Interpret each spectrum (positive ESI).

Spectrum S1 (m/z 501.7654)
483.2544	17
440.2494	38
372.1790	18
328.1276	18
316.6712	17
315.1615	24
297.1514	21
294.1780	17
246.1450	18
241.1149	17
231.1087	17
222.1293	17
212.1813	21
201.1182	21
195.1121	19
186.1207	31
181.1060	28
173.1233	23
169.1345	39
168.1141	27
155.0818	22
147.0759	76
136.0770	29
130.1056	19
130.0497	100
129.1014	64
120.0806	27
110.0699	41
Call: By mass alone: 169.1345 C9H17N2O+, 130.0497 C5H8NO3+, 120.0806 C8H10N+. Often a marker: 120.0806 (phenylalanine immonium); isomers are possible. Formula: undetermined. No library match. It comes off at 3.2 min.

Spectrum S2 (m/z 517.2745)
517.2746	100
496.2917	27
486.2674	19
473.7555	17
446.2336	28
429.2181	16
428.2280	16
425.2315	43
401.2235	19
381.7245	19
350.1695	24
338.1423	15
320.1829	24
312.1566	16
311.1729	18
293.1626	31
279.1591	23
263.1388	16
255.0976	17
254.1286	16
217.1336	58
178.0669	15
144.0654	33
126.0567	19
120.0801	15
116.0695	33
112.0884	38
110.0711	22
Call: By mass alone: 144.0654 C6H10NO3+, 116.0695 C5H10NO2+. Formula: undetermined. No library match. It comes off at 3.3 min.

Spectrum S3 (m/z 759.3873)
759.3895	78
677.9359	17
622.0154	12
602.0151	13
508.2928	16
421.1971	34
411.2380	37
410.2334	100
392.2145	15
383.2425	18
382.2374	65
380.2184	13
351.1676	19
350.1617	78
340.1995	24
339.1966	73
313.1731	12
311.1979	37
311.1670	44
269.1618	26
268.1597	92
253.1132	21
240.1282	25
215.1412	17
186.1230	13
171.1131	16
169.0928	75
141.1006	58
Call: Formula: undetermined. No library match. It comes off at 3.4 min.

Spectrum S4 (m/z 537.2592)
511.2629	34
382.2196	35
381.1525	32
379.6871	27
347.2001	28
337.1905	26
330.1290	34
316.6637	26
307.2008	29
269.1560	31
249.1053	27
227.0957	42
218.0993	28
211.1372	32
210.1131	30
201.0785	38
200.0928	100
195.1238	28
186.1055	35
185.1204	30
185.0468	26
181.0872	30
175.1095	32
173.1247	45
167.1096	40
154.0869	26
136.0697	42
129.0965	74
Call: By mass alone: 154.0869 C8H12NO2+. Formula: undetermined. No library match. It comes off at 3.4 min.

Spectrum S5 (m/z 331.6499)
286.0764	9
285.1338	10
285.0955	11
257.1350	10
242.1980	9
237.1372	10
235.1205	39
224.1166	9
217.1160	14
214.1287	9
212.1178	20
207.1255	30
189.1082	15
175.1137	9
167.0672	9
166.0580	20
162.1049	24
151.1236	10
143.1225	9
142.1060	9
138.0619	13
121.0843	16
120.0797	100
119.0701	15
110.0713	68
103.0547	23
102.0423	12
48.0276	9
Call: By mass alone: 119.0701 C5H11O3+, 103.0547 C8H7+. Formula: undetermined. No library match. It comes off at 3.7 min.

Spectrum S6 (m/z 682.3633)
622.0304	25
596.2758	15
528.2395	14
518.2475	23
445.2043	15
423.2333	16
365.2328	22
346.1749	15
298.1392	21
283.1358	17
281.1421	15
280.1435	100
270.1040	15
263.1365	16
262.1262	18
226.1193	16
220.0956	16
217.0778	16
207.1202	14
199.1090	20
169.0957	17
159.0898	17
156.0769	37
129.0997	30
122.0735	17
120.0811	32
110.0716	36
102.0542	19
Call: By mass alone: 120.0811 C8H10N+, 102.0542 C4H8NO2+. Often a marker: 120.0811 (phenylalanine immonium); isomers are possible. Formula: undetermined. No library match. It comes off at 3.8 min.

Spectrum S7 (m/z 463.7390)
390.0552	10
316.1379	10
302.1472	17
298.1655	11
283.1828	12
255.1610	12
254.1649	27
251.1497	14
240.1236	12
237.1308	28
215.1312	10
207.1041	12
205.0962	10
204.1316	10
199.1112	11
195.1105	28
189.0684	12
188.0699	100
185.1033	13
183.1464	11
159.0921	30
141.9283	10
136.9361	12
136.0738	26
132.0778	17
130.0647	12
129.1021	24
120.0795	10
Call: By mass alone: 130.0647 C9H8N+. Formula: undetermined. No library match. It comes off at 4.0 min.

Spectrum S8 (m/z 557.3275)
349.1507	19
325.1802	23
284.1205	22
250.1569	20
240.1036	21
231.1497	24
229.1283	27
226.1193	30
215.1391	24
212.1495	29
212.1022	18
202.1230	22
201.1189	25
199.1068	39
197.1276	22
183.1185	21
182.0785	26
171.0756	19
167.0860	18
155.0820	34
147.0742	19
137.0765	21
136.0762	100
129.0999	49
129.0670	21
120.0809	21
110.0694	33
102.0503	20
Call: By mass alone: 136.0762 C8H10NO+, 120.0809 C8H10N+. Often a marker: 136.0762 (tyrosine immonium), 120.0809 (phenylalanine immonium); isomers are possible. Formula: undetermined. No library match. It comes off at 4.0 min.

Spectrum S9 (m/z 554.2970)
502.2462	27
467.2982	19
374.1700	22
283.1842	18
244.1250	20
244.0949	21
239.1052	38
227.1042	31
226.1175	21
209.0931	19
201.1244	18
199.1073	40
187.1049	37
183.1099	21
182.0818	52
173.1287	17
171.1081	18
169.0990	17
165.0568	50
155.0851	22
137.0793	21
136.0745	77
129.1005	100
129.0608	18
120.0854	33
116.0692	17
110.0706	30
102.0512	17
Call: By mass alone: 155.0851 C12H11+, 116.0692 C5H10NO2+. Formula: undetermined. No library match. It comes off at 4.0 min.

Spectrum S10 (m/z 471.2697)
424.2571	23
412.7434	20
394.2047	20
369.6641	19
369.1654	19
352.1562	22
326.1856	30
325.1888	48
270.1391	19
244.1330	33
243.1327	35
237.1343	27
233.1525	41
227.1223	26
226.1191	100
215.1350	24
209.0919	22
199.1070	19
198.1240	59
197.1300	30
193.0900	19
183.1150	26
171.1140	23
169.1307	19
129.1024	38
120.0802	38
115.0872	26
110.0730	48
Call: By mass alone: 120.0802 C8H10N+, 115.0872 C5H11N2O+. Often a marker: 120.0802 (phenylalanine immonium); isomers are possible. Formula: undetermined. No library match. It comes off at 4.1 min.

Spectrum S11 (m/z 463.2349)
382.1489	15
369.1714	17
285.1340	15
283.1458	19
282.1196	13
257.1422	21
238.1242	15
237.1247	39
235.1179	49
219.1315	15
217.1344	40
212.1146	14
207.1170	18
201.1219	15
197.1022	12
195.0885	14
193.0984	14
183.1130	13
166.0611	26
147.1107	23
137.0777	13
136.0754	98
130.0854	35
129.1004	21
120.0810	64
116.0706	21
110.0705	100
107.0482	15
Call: By mass alone: 120.0810 C8H10N+, 116.0706 C5H10NO2+. Often a marker: 120.0810 (phenylalanine immonium); isomers are possible. Formula: undetermined. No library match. It comes off at 4.3 min.

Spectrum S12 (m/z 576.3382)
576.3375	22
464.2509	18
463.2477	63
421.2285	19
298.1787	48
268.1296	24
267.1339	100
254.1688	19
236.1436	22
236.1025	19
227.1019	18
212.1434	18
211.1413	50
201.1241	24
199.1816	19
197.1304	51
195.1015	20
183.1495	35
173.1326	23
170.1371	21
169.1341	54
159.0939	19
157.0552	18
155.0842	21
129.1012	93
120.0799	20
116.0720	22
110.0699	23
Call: By mass alone: 173.1326 C13H17+, 169.1341 C9H17N2O+. Formula: undetermined. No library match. It comes off at 4.3 min.

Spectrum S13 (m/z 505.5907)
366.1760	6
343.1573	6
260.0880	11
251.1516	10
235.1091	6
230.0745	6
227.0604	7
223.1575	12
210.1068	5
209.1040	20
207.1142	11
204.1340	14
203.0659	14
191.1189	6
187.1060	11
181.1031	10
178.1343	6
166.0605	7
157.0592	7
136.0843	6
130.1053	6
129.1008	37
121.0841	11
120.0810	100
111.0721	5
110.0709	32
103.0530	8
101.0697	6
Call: By mass alone: 120.0810 C8H10N+, 101.0697 C4H9N2O+. Often a marker: 120.0810 (phenylalanine immonium); isomers are possible. Formula: undetermined. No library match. It comes off at 4.3 min.

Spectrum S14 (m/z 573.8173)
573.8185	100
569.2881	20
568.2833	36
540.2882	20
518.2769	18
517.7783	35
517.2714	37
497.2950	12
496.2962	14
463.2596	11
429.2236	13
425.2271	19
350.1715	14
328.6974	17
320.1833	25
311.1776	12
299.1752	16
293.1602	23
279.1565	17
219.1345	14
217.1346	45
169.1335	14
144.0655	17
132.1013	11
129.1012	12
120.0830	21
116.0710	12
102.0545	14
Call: By mass alone: 144.0655 C6H10NO3+, 116.0710 C5H10NO2+, 102.0545 C4H8NO2+. Formula: undetermined. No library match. It comes off at 4.4 min.

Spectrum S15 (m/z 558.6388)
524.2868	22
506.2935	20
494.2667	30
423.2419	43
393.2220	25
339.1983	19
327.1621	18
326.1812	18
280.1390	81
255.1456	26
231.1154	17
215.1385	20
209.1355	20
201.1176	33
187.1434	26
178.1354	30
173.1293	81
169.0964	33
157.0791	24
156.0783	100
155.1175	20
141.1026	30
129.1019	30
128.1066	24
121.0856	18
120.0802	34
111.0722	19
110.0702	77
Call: By mass alone: 141.1026 C7H13N2O+, 121.0856 C5H13O3+, 120.0802 C8H10N+. Often a marker: 120.0802 (phenylalanine immonium); isomers are possible. Formula: undetermined. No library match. It comes off at 4.5 min.

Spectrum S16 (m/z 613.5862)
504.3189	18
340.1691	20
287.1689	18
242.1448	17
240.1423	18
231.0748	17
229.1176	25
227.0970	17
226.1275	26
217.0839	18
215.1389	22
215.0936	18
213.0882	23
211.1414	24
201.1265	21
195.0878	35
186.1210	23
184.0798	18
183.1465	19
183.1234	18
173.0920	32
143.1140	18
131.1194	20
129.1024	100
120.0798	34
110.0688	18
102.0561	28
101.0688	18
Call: Candidate ion formulas, none certain: C37H77N2O4+, score 0.19. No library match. It comes off at 4.5 min.

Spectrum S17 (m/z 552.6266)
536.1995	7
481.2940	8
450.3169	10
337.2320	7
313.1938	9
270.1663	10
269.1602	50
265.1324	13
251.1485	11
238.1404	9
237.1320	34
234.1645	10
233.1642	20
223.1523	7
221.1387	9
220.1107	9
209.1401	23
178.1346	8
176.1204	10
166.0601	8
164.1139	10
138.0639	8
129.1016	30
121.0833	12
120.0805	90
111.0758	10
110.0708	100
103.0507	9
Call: By mass alone: 120.0805 C8H10N+. Often a marker: 120.0805 (phenylalanine immonium); isomers are possible. Formula: undetermined. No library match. It comes off at 4.5 min.

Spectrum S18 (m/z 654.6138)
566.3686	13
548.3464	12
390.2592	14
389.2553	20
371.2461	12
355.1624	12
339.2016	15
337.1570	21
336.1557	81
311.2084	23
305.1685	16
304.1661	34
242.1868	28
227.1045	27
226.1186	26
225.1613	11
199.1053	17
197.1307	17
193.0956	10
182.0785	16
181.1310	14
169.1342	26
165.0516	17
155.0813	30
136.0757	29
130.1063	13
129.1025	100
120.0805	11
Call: By mass alone: 169.1342 C9H17N2O+, 120.0805 C8H10N+. Formula: undetermined. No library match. It comes off at 4.6 min.

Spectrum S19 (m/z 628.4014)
497.3064	68
469.3147	37
398.2421	63	C18H32N5O5+
385.2255	43	C14H33N4O8+
384.2192	42	C12H30N7O7+
356.2202	44
353.2209	34
339.1967	43
311.1956	41
286.1491	42
285.1543	66
271.1406	64
243.1426	48
231.1747	38	C16H23O+
227.1763	92	C12H23N2O2+
227.1033	37
226.1183	48	C10H16N3O3+
199.1822	91
186.1237	52	C8H16N3O2+
172.0732	46
171.1114	47	C8H15N2O2+
169.1356	37
155.0802	55	C7H11N2O2+
136.0738	41
129.1011	100
120.0793	40	C8H10N+
110.0672	38
102.0561	33
Call: Ion C29H54N7O8+, likely [M+H]+ of C29H53N7O8; structure open. A better scan would help confirm this. It comes off at 4.6 min.

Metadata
Source: Homo sapiens
MS platform: maXis
Run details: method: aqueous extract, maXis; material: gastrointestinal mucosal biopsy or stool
Project: Human dataset
